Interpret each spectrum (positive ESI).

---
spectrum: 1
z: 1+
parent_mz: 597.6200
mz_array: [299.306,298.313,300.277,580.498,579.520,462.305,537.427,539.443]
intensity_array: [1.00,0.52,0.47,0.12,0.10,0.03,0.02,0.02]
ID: Tentative composition C38H79N2O2+. The selected precursor is its M+2 isotope peak. tR 2298 s.

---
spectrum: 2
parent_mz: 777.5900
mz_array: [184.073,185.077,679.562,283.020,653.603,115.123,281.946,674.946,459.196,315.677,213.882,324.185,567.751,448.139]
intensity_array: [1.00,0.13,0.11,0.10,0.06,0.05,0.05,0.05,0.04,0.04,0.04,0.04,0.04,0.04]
annotation: ["C5H15NO4P+",null,null,null,null,"C6H15N2+",null,null,null,null,null,null,null,null]
ID: Probably SM 40:6;O2, C45H81N2O6P, as [M+H]+. tR 2303 s.

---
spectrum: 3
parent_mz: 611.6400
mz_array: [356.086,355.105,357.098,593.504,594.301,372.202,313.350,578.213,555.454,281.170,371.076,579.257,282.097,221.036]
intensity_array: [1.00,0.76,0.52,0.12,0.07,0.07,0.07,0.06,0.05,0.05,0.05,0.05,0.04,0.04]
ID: Likely siloxane background ion. A better scan would help confirm this. tR 2309 s.

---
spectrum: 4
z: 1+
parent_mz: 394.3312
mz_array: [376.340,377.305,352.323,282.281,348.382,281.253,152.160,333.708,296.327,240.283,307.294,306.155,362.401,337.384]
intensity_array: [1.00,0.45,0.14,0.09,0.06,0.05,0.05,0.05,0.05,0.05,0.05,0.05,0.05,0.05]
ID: Tentative composition C24H44NO3+. tR 2297 s.

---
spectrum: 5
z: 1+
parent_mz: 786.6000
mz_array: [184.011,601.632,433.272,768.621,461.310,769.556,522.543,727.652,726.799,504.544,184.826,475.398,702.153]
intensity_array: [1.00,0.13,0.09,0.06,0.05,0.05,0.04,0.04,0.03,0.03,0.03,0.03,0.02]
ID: Tentative composition C44H85NO8P+. Some main peaks are unassigned, so the spectrum may be mixed. tR 2300 s.

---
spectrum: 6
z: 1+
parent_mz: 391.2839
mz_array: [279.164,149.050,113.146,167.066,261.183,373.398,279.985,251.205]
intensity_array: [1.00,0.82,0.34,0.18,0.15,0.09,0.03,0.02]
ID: Tentative composition C24H39O4+. Some main peaks are unassigned, so the spectrum may be mixed. tR 2302 s.

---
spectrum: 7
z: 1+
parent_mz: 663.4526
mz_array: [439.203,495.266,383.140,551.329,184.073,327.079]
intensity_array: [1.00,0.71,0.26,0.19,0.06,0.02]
annotation: ["C26H32O4P+","C30H40O4P+","C22H24O4P+","C34H48O4P+",null,null]
ID: [M+H]+ of C42H63O4P; probably Tris(2,4-di-tert-butylphenyl)phosphate, CC(C)(C)c1ccc(OP(=O)(Oc2ccc(C(C)(C)C)cc2C(C)(C)C)Oc2ccc(C(C)(C)C)cc2C(C)(C)C)c(C(C)(C)C)c1 or a near isomer. Likely class: Organic phosphoric acids and derivatives. tR 2311 s.
Candidates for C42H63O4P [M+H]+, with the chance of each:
- Tris(2,4-di-tert-butylphenyl)phosphate, CC(C)(C)c1ccc(OP(=O)(Oc2ccc(C(C)(C)C)cc2C(C)(C)C)Oc2ccc(C(C)(C)C)cc2C(C)(C)C)c(C(C)(C)C)c1 0.43
- tris(3,5-ditert-butylphenyl) phosphate, CC(C)(C)c1cc(OP(=O)(Oc2cc(C(C)(C)C)cc(C(C)(C)C)c2)Oc2cc(C(C)(C)C)cc(C(C)(C)C)c2)cc(C(C)(C)C)c1 0.03
- none of these 0.54

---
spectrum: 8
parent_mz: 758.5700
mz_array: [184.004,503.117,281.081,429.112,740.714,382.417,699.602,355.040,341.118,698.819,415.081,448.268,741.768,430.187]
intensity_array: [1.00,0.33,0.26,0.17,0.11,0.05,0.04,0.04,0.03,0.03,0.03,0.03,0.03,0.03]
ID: Tentative composition C42H81NO8P+. A better scan would help confirm this. tR 2308 s.

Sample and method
Organism or sample type: Homo sapiens
MS platform: LTQ Orbitrap Velos
Sample: method: lipidomics, positive mode, LC-MS/MS, LTQ Orbitrap Velos; treatment: icMERS-CoV infection; material: primary human airway epithelial cells; time: 12 h; extract: MPLEx chloroform/methanol, lipid phase
Title: Primary human airway epithelial cells lipidome response to an icMERS coronavirus
Keywords: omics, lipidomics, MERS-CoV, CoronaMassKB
